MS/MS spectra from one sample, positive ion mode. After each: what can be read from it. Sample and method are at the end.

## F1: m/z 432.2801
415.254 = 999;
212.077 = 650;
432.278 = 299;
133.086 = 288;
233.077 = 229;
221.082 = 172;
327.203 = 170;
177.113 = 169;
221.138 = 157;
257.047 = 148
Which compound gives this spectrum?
Ion formula C18H42NO10+; adduct and structure open. Class: Organooxygen compounds. A better scan would help confirm this. Confidence 0.95. RT = 2.7 min

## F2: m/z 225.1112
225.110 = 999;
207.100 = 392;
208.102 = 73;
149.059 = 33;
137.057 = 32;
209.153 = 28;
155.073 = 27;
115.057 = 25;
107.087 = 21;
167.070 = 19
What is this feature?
Tentative composition C10H18NaO4+. A better scan would help confirm this. Confidence 0.83. RT = 2.7 min

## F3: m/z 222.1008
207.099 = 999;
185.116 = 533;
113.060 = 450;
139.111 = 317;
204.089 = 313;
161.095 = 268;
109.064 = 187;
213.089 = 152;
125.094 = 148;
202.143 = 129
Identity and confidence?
Neutral losses: H2O to 204.089. RT = 2.7 min

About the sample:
Organism or sample type: Cyanobacteria
MS platform: maXis
Study: Cyanobacteria Plate 32 33 34
MassIVE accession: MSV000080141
